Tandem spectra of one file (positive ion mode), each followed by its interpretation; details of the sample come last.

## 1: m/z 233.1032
**++++ 70-100%** 233.104 [C11H13N4O2+ precursor]
**+++ 30-70%** 83.060 [C4H7N2+]
**++ 10-30%** 84.960, 123.055 [C6H7N2O+], 129.054, 214.098, 215.093 [C11H11N4O+ (H2O lost)]
**+ 0-10%** 101.060 [C5H9O2+], 111.044 [C6H7O2+], 158.927, 176.938, 187.098 [C10H11N4+ (CH2O2 lost)], 204.933, 210.951
ID: Likely formula C11H12N4O2 ([M+H]+, ion C11H13N4O2+). (p = 0.82). Observed at 105 s.

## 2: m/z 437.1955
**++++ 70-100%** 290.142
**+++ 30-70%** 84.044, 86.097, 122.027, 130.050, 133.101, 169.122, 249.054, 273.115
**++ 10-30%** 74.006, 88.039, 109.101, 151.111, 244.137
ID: Low-mass fragments fit 133.101 C10H13+, 130.050 C5H8NO3+, 109.101 C8H13+, 88.039 C3H6NO2+, 86.097 C5H12N+, 84.044 C4H6NO+. Formula candidates: C18H33N2O8S+ (score 0.43, explains 100%). Observed at 130 s.

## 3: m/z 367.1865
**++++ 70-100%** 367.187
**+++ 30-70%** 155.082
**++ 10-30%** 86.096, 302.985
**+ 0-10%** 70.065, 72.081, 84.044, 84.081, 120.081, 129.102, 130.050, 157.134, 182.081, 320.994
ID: Low-mass fragments fit 157.134 C8H17N2O+, 130.050 C5H8NO3+, 120.081 C8H10N+, 86.096 C5H12N+, 84.044 C4H6NO+, 72.081 C4H10N+, 70.065 C4H8N+. Formula candidates: C18H27N2O6+ (score 0.16, explains 80%). Observed at 104 s.

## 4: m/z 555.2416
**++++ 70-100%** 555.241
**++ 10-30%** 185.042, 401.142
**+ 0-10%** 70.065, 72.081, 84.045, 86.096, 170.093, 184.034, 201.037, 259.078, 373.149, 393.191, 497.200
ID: Precursor loses C6H10O5 to 393.191. Low-mass fragments fit 86.096 C5H12N+, 84.045 C4H6NO+, 72.081 C4H10N+, 70.065 C4H8N+. Observed at 130 s.

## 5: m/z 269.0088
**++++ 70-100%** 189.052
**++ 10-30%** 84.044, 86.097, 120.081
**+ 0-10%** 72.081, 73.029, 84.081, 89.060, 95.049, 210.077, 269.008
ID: Precursor loses SO3 to 189.052. Low-mass fragments fit 89.060 C4H9O2+, 84.044 C4H6NO+, 73.029 C3H5O2+. Observed at 105 s.

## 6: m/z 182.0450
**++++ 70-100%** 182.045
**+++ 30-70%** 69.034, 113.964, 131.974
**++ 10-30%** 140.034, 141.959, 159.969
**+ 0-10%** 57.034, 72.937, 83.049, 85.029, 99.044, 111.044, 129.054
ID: Ion formula probably C8H8NO4+. The call may need more than this one scan. Observed at 98 s.

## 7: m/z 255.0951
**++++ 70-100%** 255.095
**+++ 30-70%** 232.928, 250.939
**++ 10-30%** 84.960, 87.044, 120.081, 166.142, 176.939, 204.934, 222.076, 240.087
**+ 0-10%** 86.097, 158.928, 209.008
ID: Low-mass fragments fit 87.044 C4H7O2+, 86.097 C5H12N+. Observed at 98 s.

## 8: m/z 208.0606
**++++ 70-100%** 208.061 [C10H10NO4+ precursor]
**+++ 30-70%** 190.050 [C10H8NO3+ (H2O lost)]
**++ 10-30%** 84.960, 120.081 [C8H10N+ (C2O4 lost)]
**+ 0-10%** 102.970, 125.986, 143.997, 146.060 [C9H8NO+ (CH2O3 lost)], 149.060 [C9H9O2+ (CHNO2 lost)], 162.032, 162.055 [C9H8NO2+ (CH2O2 lost)], 164.071 [C9H10NO2+ (CO2 lost)], 190.122, 191.053
ID: Ion formula probably C10H10NO4+. (p = 0.64). Observed at 110 s.

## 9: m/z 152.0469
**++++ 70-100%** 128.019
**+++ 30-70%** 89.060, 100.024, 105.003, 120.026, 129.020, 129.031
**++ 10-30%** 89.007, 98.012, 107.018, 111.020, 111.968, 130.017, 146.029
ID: Low-mass fragments fit 89.060 C4H9O2+. Observed at 90 s.

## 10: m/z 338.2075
**++++ 70-100%** 95.060 [C5H7N2+], 124.087 [C6H10N3+], 294.217 [C16H28N3O2+ (CO2 lost)]
**+++ 30-70%** 96.068, 97.076 [C5H9N2+], 136.087 [C7H10N3+], 262.191 [C15H24N3O+ (C2H4O3 lost)]
**++ 10-30%** 109.076 [C6H9N2+], 148.087 [C8H10N3+], 234.196 [C14H24N3+]
**+ 0-10%** 83.061 [C4H7N2+], 109.101 [C8H13+], 155.082 [C7H11N2O2+], 244.181 [C15H22N3+ (C2H6O4 lost)]
ID: Ion formula probably C17H28N3O4+. Another ion of the same compound would help confirm this. (p = 0.52). Observed at 139 s.

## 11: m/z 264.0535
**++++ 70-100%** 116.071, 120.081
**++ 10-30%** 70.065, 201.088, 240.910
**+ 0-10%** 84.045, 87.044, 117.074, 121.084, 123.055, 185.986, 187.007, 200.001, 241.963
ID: Formula candidates: C12H11ClN3O2+ (score 0.66, explains 74%); C9H14NO6S+ (score 0.33, explains 67%). If right, neutral C12H10ClN3O2, [M+H]+. Assuming C12H11ClN3O2+: assigned ions: 120.081 C8H10N+, 70.065 C4H8N+. Observed at 100 s.

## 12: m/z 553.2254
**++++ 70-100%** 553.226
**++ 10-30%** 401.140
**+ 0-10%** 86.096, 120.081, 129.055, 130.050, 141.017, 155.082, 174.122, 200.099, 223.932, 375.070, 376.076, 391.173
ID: Precursor loses C6H10O5 to 391.173. Low-mass fragments fit 130.050 C5H8NO3+, 129.055 C6H9O3+, 120.081 C8H10N+, 86.096 C5H12N+. Observed at 138 s.

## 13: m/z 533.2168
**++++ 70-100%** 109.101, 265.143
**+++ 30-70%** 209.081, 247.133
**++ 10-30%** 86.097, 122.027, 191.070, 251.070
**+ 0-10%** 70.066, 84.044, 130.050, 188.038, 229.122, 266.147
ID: Low-mass fragments fit 130.050 C5H8NO3+, 109.101 C8H13+, 86.097 C5H12N+, 84.044 C4H6NO+, 70.066 C4H8N+. Observed at 109 s.

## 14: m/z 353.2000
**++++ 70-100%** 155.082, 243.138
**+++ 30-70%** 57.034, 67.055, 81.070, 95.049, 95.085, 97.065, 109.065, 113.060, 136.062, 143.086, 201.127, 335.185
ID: Low-mass fragments fit 143.086 C11H11+, 95.085 C7H11+, 81.070 C6H9+, 67.055 C5H7+, 57.034 C3H5O+. Observed at 133 s.

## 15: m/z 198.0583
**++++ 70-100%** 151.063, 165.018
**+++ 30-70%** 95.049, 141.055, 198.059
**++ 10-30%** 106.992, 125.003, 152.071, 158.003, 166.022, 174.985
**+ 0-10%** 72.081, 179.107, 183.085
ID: Low-mass fragments fit 152.071 C8H10NO2+, 72.081 C4H10N+. Observed at 94 s.

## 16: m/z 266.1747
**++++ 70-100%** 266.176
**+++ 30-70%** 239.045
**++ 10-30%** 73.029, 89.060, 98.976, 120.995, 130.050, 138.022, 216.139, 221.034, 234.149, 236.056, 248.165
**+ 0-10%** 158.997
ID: Likely formula C15H23NO3 ([M+H]+, ion C15H24NO3+). Observed at 119 s.

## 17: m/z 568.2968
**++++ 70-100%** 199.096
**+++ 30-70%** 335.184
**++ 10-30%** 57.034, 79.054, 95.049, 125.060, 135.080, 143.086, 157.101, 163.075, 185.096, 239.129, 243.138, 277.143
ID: Formula candidates: C25H46NO13+ (score 0.70, explains 89%). Assuming C25H46NO13+: peaks explained: 277.143 C16H21O4+, 243.138 C16H19O2+, 239.129 C13H19O4+, 199.096 C10H15O4+, 185.096 C13H13O+, 163.075 C10H11O2+, 157.101 C12H13+, 143.086 C11H11+, 135.080 C9H11O+, 125.060 C7H9O2+, 95.049 C6H7O+, 79.054 C6H7+, 57.034 C3H5O+. Observed at 107 s.

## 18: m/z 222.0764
**++++ 70-100%** 208.061 [C10H10NO4+ (CH2 lost)], 222.076 [C11H12NO4+ precursor]
**+++ 30-70%** 163.112, 178.086 [C10H12NO2+ (CO2 lost)], 190.051 [C10H8NO3+ (CH4O lost)]
**++ 10-30%** 59.050 [C3H7O+], 73.029 [C3H5O2+], 87.044 [C4H7O2+], 119.049 [C8H7O+], 125.060 [C7H9O2+ (C4H3NO2 lost)], 148.076 [C9H10NO+ (C2H2O3 lost)], 162.055 [C9H8NO2+ (C2H4O2 lost)], 167.071 [C9H11O3+ (C2HNO lost)], 178.050 [C9H8NO3+ (C2H4O lost)]
ID: Likely formula C11H11NO4 ([M+H]+, ion C11H12NO4+). (p = 0.81). Observed at 122 s.

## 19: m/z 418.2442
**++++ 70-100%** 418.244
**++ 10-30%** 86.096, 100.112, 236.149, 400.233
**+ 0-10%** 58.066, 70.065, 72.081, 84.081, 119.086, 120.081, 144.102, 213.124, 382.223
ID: Precursor loses H2O to 400.233, 2 H2O to 382.223. Low-mass fragments fit 120.081 C8H10N+, 119.086 C9H11+, 100.112 C6H14N+, 86.096 C5H12N+, 84.081 C5H10N+, 72.081 C4H10N+, 70.065 C4H8N+, 58.066 C3H8N+. Observed at 92 s.

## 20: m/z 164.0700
**++++ 70-100%** 69.034 [C4H5O+ (C5H5NO lost)]
**+++ 30-70%** 83.049 [C5H7O+ (C4H3NO lost)], 85.028 [C4H5O2+ (C5H5N lost)], 99.044 [C5H7O2+ (C4H3N lost)], 139.982, 141.978
**++ 10-30%** 57.034 [C3H5O+], 105.070 [C8H9+ (CHNO2 lost)], 108.081 [C7H10N+ (C2O2 lost)], 111.044 [C6H7O2+ (C3H3N lost)], 116.966, 140.982, 147.065, 164.070 [C9H10NO2+ precursor]
ID: Ion formula probably C9H10NO2+. (p = 0.63). Observed at 93 s.

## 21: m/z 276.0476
**++++ 70-100%** 276.048 [C11H11NNaO6+ precursor]
**++ 10-30%** 188.068 [C9H11NNaO2+ (C2O4 lost)], 232.058 [C10H11NNaO4+ (CO2 lost)]
**+ 0-10%** 70.065 [C4H8N+], 84.960, 97.065 [C6H9O+], 100.112, 120.081 [C8H10N+], 194.189, 208.060 [C10H10NO4+ (CHNaO2 lost)], 214.047 [C10H9NNaO3+ (CH2O3 lost)], 240.197, 244.021 [C10H7NNaO5+ (CH4O lost)], 258.037 [C11H9NNaO5+ (H2O lost)]
ID: Likely formula C11H11NO6 ([M+Na]+, ion C11H11NNaO6+). Another ion of the same compound would help confirm this. (p = 0.84). Observed at 111 s.

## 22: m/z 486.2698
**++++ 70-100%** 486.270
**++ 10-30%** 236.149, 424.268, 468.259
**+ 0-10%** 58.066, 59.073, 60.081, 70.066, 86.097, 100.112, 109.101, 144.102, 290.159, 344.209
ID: Precursor loses H2O to 468.259. Formula candidates: C24H40NO9+ (score 0.81, explains 89%). Assuming C24H40NO9+: fragment formulas: 468.259 C24H38NO8+, 290.159 C13H24NO6+, 236.149 C10H22NO5+, 144.102 C7H14NO2+, 109.101 C8H13+, 100.112 C6H14N+, 86.097 C5H12N+, 70.066 C4H8N+, 60.081 C3H10N+, 58.066 C3H8N+. Observed at 138 s.

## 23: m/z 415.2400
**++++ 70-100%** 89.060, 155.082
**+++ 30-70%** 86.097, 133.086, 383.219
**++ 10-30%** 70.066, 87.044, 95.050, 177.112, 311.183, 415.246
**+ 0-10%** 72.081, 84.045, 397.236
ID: Low-mass fragments fit 133.086 C6H13O3+, 95.050 C6H7O+, 89.060 C4H9O2+, 87.044 C4H7O2+, 86.097 C5H12N+, 84.045 C4H6NO+, 72.081 C4H10N+, 70.066 C4H8N+. Observed at 126 s.

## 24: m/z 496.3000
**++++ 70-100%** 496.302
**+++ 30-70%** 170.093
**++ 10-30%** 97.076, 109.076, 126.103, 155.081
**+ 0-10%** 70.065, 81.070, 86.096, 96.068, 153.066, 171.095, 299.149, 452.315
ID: Low-mass fragments fit 126.103 C6H12N3+, 109.076 C6H9N2+, 97.076 C5H9N2+, 86.096 C5H12N+. Observed at 137 s.

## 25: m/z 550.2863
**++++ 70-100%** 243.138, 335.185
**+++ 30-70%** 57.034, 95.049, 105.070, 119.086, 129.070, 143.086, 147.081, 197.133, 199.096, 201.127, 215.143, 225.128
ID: Formula candidates: C25H44NO12+ (score 0.66, explains 93%). If right, neutral C25H40O12, [M+NH4]+. Assuming C25H44NO12+: fragment formulas: 243.138 C16H19O2+, 225.128 C16H17O+, 215.143 C15H19O+, 201.127 C14H17O+, 199.096 C10H15O4+, 197.133 C15H17+, 147.081 C10H11O+, 143.086 C11H11+, 129.070 C10H9+, 119.086 C9H11+, 105.070 C8H9+, 95.049 C6H7O+, 57.034 C3H5O+. Observed at 131 s.

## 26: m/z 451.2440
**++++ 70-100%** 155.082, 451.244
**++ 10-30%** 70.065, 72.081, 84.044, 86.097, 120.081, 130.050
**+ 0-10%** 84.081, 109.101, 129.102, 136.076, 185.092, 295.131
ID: Formula candidates: C23H35N2O7+ (score 0.69, explains 86%). If right, neutral C23H34N2O7, [M+H]+. Assuming C23H35N2O7+: assigned ions: 295.131 C14H19N2O5+, 185.092 C8H13N2O3+, 155.082 C7H11N2O2+, 136.076 C8H10NO+, 130.050 C5H8NO3+, 129.102 C6H13N2O+, 120.081 C8H10N+, 109.101 C8H13+, 86.097 C5H12N+, 84.081 C5H10N+, 84.044 C4H6NO+, 72.081 C4H10N+, 70.065 C4H8N+. Observed at 107 s.

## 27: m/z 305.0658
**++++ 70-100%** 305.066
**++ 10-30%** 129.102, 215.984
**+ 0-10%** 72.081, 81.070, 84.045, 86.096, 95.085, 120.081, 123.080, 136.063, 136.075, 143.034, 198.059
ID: Low-mass fragments fit 129.102 C6H13N2O+, 95.085 C7H11+, 86.096 C5H12N+, 84.045 C4H6NO+, 81.070 C6H9+, 72.081 C4H10N+. Observed at 92 s.

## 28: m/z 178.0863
**++++ 70-100%** 178.086 [C10H12NO2+ precursor]
**+++ 30-70%** 150.091 [C9H12NO+ (CO lost)]
**++ 10-30%** 119.049 [C8H7O+ (C2H5NO lost)]
**+ 0-10%** 56.965, 58.066 [C3H8N+], 73.029 [C3H5O2+], 91.054 [C7H7+ (C3H5NO2 lost)], 110.060 [C6H8NO+ (C4H4O lost)], 122.060 [C7H8NO+ (C3H4O lost)], 128.951, 144.049, 155.975, 157.021, 172.952
ID: Likely formula C10H11NO2 ([M+H]+, ion C10H12NO2+). (p = 0.81). Observed at 114 s.

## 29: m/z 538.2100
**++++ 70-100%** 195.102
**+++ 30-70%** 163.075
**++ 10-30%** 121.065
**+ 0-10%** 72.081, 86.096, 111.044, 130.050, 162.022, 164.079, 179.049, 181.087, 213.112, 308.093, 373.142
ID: Low-mass fragments fit 130.050 C5H8NO3+, 121.065 C8H9O+, 86.096 C5H12N+, 72.081 C4H10N+. Formula candidates: C26H36NO9S+ (score 0.49, explains 93%). Observed at 91 s.

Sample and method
Source given for the study: environmental samples
Acquired on: Q Exactive
Preparation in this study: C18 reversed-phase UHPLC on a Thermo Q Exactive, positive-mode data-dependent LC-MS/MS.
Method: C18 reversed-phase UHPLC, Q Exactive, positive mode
Title: EMP 500 Metabolomics
Tags: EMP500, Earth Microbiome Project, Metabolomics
